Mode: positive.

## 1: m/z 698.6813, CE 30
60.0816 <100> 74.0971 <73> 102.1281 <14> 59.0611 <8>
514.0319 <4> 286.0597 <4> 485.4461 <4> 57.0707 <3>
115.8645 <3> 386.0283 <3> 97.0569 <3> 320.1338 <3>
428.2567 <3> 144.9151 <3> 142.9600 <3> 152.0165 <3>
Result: Tentative composition C47H88NO2+. Estimated probability 0.63. Eluted at 29.0 min.

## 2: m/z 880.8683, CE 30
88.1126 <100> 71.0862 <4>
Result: Tentative composition C56H114NO5+. Estimated probability 0.65. Eluted at 29.1 min.

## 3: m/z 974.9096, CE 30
102.1281 <100> 88.1126 <23> 103.1315 <18> 85.1018 <14>(C6H13+)
74.0971 <8> 83.0861 <7>(C6H11+) 69.0706 <5>(C5H9+) 97.1016 <5>(C7H13+)
81.0705 <4>(C6H9+) 156.1747 <4>(C10H22N+) 109.1014 <4>(C8H13+) 95.0859 <4>
Result: Tentative composition C62H120NO6+. Estimated probability 0.70. Eluted at 29.1 min.

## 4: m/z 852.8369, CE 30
60.0816 <100> 71.0862 <10>(C5H11+) 579.5343 <9> 85.1017 <8>(C6H13+)
95.0860 <7>(C7H11+) 551.5034 <5> 81.0705 <5>(C6H9+) 109.1015 <5>(C8H13+)
83.0861 <5>(C6H11+) 97.1017 <3> 123.1170 <3> 239.2366 <3>
69.0706 <2> 67.0549 <2>
Result: Tentative composition C54H110NO5+. Estimated probability 0.53. Eluted at 29.1 min.

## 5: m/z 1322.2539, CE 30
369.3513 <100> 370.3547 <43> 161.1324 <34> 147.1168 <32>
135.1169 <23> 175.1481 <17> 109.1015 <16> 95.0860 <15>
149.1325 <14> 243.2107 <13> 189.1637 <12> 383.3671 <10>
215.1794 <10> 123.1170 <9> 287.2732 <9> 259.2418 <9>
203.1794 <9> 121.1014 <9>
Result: Fragments with one fitting formula: 161.1324 C12H17+, 149.1325 C11H17+, 147.1168 C11H15+, 135.1169 C10H15+, 123.1170 C9H15+, 121.1014 C9H13+, 109.1015 C8H13+, 95.0860 C7H11+. Eluted at 29.1 min.

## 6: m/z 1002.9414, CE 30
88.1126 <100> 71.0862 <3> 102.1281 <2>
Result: Tentative composition C64H124NO6+. Estimated probability 0.83. Eluted at 29.1 min.

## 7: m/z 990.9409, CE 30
102.1281 <100> 85.1018 <14>(C6H13+) 74.0971 <4>
Result: Tentative composition C63H124NO6+. Estimated probability 0.83. Eluted at 29.1 min.

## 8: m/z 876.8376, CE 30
71.0862 <100>(C5H11+) 85.1017 <73>(C6H13+) 83.0861 <71>(C6H11+) 97.1016 <64>(C7H13+)
69.0706 <56>(C5H9+) 95.0860 <46>(C7H11+) 81.0705 <38>(C6H9+) 111.1171 <33>(C8H15+)
109.1015 <30>(C8H13+) 577.5186 <26>(C37H69O4+) 67.0550 <19>(C5H7+) 121.1014 <14>(C9H13+)
135.1169 <13>(C10H15+) 603.5322 <13> 123.1169 <13>(C9H15+) 265.2521 <12>(C18H33O+)
125.1327 <9>(C9H17+) 239.2367 <7>(C16H31O+)
Result: Tentative composition C56H110NO5+. Estimated probability 0.59. Eluted at 29.1 min.

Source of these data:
Sample origin: Homo sapiens
Acquired on: Thermo Q Exactive Orbitrap
Study design: Untargeted lipidomics of MiaPaCa-2 pancreatic cancer cells compared between control and cystine limitation stress adapted (CLSA) cells. The study asks how chronic cystine limitation reprograms lipid metabolism.
Material: pancreatic cancer cells
Extract: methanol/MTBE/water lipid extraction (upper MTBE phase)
Strain: MiaPaCa-2
This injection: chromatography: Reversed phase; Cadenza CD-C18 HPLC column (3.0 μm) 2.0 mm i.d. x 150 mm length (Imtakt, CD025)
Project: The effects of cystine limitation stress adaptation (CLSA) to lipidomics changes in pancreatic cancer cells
